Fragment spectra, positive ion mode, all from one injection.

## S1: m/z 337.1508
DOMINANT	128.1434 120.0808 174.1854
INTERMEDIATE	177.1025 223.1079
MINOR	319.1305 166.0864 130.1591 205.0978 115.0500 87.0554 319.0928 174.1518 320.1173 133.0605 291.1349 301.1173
The ion is C15H21N4O5+. This scan alone may not settle the call. It comes off at 0.7 min.

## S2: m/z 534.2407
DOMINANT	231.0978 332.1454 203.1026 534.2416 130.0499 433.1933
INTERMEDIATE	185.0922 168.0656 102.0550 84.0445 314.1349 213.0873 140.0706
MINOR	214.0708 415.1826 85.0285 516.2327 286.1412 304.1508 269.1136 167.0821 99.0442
Tentative composition C21H36N5O11+. It comes off at 0.9 min.
Peak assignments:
- 84.0445 C4H6NO+
- 85.0285 C4H5O2+
- 99.0442 C5H7O2+
- 102.0550 C4H8NO2+
- 130.0499 C5H8NO3+
- 140.0706 C7H10NO2+
- 167.0821 C8H11N2O2+
- 168.0656 C8H10NO3+
- 185.0922 C8H13N2O3+
- 203.1026 C8H15N2O4+
- 213.0873 C9H13N2O4+
- 214.0708 C9H12NO5+
- 231.0978 C9H15N2O5+
- 269.1136 C12H17N2O5+
- 304.1508 C12H22N3O6+
- 314.1349 C13H20N3O6+
- 332.1454 C13H22N3O7+
- 415.1826 C17H27N4O8+
- 433.1933 C17H29N4O9+
- 534.2416 C21H36N5O11+ precursor

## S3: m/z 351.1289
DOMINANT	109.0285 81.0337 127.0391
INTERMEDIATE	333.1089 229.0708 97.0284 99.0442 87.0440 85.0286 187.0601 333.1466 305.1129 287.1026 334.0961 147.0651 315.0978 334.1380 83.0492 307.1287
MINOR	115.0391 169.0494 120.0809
Tentative formulas, best first: C14H23O10+ 0.54. If C14H23O10+: peaks explained: 229.0708 C10H13O6+, 187.0601 C8H11O5+, 169.0494 C8H9O4+, 147.0651 C6H11O4+, 127.0391 C6H7O3+, 115.0391 C5H7O3+, 109.0285 C6H5O2+, 99.0442 C5H7O2+, 97.0284 C5H5O2+, 87.0440 C4H7O2+, 85.0286 C4H5O2+, 83.0492 C5H7O+, 81.0337 C5H5O+. It comes off at 1.0 min.

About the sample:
Source given for the study: environmental samples
Instrument: Q Exactive
Study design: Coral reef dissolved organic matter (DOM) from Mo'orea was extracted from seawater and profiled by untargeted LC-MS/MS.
Material: seawater DOM (PPL extract)
Method: Q Exactive LC-MS/MS, PPL extract
Setting: coral reef, Mo'orea
Study: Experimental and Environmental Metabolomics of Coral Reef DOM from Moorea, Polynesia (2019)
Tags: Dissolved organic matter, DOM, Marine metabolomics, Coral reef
